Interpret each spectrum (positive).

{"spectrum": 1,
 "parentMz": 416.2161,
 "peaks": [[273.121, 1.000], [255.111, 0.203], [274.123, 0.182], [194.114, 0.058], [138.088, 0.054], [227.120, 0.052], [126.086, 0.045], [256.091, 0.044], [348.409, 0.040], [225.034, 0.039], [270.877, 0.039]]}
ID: Tentative composition C22H30N3O5+. (p = 0.62). Eluted at 218 s.
Fragment ions: 138.088 C3H12N3O3+; 255.111 C15H15N2O2+; 256.091 C10H14N3O5+; 273.121 C15H17N2O3+

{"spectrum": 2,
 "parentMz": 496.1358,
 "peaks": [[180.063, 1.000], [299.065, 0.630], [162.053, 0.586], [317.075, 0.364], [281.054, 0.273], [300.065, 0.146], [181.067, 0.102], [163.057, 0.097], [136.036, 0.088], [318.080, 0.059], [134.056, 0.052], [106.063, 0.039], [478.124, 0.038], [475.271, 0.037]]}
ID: Ranked ion formulas (unconfirmed): C22H27NO10P+, score 0.51; C29H22NO7+, score 0.31; C21H26N3O9S+, score 0.08. The first would be C22H26NO10P as [M+H]+. If C22H27NO10P+: main product ions: 281.054 C13H14O5P+, 180.063 C9H10NO3+, 162.053 C9H8NO2+. Eluted at 225 s.

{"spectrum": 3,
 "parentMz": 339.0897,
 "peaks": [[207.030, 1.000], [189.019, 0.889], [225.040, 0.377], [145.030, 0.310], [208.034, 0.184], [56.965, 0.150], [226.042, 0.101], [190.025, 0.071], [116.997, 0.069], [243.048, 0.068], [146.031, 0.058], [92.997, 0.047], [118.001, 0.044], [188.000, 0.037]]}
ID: Likely siloxane background ion. (p = 0.95). Eluted at 263 s.

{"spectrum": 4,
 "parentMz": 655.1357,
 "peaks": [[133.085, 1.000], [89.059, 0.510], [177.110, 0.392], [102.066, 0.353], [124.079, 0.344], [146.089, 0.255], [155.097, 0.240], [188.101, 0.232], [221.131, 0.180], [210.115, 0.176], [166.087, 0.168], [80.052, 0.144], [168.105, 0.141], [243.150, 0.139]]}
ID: Low-mass fragments fit 89.059 C4H9O2+. Eluted at 281 s.

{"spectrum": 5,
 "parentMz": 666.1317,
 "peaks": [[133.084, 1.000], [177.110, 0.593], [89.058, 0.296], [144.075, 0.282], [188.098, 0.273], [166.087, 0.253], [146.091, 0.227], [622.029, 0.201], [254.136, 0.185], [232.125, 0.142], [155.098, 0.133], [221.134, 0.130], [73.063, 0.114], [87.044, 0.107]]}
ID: Low-mass fragments fit 89.058 C4H9O2+, 87.044 C4H7O2+. Eluted at 281 s.

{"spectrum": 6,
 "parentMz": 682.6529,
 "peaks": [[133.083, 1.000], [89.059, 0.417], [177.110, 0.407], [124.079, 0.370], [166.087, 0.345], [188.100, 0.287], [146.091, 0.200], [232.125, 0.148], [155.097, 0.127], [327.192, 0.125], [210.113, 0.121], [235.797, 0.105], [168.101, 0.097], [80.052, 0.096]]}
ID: Low-mass fragments fit 89.059 C4H9O2+. Eluted at 282 s.

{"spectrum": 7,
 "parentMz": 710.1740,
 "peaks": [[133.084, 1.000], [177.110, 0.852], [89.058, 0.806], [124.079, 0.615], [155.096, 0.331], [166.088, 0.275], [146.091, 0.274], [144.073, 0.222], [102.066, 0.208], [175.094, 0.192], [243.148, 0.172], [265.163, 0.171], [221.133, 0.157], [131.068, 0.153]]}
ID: Low-mass fragments fit 89.058 C4H9O2+. Eluted at 283 s.

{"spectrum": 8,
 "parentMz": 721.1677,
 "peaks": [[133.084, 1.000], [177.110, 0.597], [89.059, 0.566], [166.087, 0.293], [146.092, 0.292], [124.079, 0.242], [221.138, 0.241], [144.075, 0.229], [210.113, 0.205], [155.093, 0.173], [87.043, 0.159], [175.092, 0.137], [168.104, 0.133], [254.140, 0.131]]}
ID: Low-mass fragments fit 89.059 C4H9O2+, 87.043 C4H7O2+. Eluted at 283 s.

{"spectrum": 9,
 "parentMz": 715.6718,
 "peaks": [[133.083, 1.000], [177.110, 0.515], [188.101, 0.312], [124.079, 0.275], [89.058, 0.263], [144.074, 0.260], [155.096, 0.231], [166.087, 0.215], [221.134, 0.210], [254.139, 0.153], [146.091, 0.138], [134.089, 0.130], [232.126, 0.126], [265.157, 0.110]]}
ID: Low-mass fragments fit 89.058 C4H9O2+. Eluted at 284 s.

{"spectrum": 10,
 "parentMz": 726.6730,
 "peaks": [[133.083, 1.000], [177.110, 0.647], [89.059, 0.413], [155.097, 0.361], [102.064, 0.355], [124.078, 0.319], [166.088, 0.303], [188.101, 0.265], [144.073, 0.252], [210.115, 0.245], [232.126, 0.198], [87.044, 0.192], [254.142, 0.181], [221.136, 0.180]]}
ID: Low-mass fragments fit 89.059 C4H9O2+, 87.044 C4H7O2+. Eluted at 284 s.

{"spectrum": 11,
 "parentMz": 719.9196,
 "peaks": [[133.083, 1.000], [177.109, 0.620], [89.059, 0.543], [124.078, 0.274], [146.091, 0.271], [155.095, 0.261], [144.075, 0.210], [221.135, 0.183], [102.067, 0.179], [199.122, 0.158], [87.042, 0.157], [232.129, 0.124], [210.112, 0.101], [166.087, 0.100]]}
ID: Low-mass fragments fit 89.059 C4H9O2+, 87.042 C4H7O2+. Eluted at 284 s.

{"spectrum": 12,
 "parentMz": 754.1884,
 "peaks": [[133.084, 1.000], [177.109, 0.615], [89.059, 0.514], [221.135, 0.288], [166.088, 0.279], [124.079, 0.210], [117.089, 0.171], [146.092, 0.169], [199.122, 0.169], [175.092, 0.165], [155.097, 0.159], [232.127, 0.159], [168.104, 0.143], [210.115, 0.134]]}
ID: Low-mass fragments fit 89.059 C4H9O2+. Eluted at 285 s.

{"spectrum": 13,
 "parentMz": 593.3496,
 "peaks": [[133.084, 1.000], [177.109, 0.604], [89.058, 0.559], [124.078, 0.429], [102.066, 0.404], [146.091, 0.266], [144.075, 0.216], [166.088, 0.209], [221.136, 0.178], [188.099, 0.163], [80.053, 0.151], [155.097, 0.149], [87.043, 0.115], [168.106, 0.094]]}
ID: Low-mass fragments fit 89.058 C4H9O2+, 87.043 C4H7O2+. Eluted at 286 s.

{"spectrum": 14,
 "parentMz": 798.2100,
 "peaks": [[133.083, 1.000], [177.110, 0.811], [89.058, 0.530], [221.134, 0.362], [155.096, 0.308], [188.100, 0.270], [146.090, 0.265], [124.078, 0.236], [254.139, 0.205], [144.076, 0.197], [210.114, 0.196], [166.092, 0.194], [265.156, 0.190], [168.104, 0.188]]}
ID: Low-mass fragments fit 89.058 C4H9O2+. Eluted at 286 s.

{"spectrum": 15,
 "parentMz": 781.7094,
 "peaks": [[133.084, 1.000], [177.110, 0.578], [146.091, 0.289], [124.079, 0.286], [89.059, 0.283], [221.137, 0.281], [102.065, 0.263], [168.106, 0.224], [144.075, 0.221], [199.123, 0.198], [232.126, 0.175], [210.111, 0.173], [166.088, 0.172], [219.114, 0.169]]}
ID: Low-mass fragments fit 89.059 C4H9O2+. Eluted at 287 s.

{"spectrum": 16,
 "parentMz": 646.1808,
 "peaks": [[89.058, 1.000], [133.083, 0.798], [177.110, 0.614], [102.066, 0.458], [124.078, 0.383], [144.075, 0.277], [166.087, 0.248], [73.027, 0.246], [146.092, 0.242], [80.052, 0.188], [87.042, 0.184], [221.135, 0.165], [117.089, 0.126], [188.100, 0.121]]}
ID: Low-mass fragments fit 89.058 C4H9O2+, 87.042 C4H7O2+, 73.027 C3H5O2+. Eluted at 288 s.

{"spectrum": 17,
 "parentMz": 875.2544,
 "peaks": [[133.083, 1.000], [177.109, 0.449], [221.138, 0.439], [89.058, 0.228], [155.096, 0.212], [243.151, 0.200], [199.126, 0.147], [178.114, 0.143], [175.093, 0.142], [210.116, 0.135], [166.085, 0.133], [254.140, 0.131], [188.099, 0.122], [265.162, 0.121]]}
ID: Low-mass fragments fit 89.058 C4H9O2+. Eluted at 290 s.

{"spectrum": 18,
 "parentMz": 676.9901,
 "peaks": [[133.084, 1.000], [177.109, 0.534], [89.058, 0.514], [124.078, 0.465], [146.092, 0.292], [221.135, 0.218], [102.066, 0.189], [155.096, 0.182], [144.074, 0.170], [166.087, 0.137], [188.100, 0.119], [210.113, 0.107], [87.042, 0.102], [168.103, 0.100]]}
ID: Low-mass fragments fit 89.058 C4H9O2+, 87.042 C4H7O2+. Eluted at 290 s.

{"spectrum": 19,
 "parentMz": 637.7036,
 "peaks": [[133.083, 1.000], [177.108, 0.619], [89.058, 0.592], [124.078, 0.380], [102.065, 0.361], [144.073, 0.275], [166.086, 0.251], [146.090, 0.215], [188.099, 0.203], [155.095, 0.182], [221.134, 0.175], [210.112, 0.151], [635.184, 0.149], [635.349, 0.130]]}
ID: Low-mass fragments fit 89.058 C4H9O2+. Eluted at 292 s.

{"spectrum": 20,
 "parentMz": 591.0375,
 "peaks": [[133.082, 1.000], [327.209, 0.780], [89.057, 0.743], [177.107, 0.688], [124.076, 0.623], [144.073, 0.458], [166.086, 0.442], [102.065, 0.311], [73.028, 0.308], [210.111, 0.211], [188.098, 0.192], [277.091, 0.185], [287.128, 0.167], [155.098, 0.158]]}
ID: Low-mass fragments fit 124.076 C7H10NO+, 89.057 C4H9O2+, 73.028 C3H5O2+. Eluted at 293 s.

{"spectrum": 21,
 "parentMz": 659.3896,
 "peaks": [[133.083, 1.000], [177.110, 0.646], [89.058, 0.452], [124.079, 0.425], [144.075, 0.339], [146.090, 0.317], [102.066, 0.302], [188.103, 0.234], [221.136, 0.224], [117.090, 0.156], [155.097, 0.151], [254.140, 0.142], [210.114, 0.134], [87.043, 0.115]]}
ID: Low-mass fragments fit 89.058 C4H9O2+, 87.043 C4H7O2+. Eluted at 295 s.

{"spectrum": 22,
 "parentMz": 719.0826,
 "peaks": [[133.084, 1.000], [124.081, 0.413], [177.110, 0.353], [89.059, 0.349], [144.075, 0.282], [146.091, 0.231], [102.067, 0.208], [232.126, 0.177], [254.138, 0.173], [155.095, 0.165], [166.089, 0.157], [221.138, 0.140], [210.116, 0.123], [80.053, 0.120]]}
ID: Low-mass fragments fit 89.059 C4H9O2+. Eluted at 295 s.

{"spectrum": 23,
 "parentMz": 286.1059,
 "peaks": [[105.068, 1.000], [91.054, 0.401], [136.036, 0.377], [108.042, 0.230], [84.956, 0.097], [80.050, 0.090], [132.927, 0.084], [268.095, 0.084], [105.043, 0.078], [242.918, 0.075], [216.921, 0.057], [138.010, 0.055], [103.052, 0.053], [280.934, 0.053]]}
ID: Tentatively 2-hydroxy-5-(3-phenylpropanoylamino)benzoic acid, O=C(CCc1ccccc1)Nc1ccc(O)c(C(=O)O)c1 or a related isomer (C16H15NO4, [M+H]+). Class: Benzene and substituted derivatives. (p = 0.50). Eluted at 296 s.
Fragment ions: 80.050 C5H6N+; 91.054 C7H7+; 103.052 C8H7+; 105.068 C8H9+; 108.042 C6H6NO+; 136.036 C7H6NO2+; 268.095 C16H14NO3+ loss of H2O
Possible structures for C16H15NO4 [M+H]+ (probability): 2-hydroxy-5-(3-phenylpropanoylamino)benzoic acid, O=C(CCc1ccccc1)Nc1ccc(O)c(C(=O)O)c1 (42%); none of these (58%)

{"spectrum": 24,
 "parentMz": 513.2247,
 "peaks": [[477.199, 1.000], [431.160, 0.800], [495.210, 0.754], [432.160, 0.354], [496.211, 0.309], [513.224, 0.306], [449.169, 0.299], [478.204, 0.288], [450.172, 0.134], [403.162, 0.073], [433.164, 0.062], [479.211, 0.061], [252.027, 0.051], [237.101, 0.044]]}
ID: Losses from the precursor: H2O to 495.210, 2 H2O to 477.199. Ranked ion formulas (unconfirmed): C27H33N2O8+, score 0.19. Eluted at 304 s.

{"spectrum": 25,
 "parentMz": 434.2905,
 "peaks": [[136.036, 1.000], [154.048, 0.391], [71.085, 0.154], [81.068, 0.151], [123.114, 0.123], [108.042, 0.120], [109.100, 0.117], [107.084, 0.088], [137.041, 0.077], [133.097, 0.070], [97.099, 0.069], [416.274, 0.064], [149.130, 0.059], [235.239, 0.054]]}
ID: C25H40NO5+; most likely C25H39NO5 as [M+H]+. No structure assigned. Class: Benzene and substituted derivatives. (p = 0.90). Eluted at 462 s.
Fragment ions: 71.085 C5H11+; 81.068 C6H9+; 97.099 C7H13+; 107.084 C8H11+; 108.042 C6H6NO+; 109.100 C8H13+; 149.130 C11H17+; 154.048 C7H8NO3+; 235.239 C17H31+; 416.274 C25H38NO4+ loss of H2O

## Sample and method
Organism or sample type: Homo sapiens
MS platform: maXis
Preparation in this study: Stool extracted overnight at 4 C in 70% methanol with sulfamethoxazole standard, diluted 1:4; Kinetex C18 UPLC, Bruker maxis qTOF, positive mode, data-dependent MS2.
Run details: material: feces; clinical group: ulcerative colitis
Project: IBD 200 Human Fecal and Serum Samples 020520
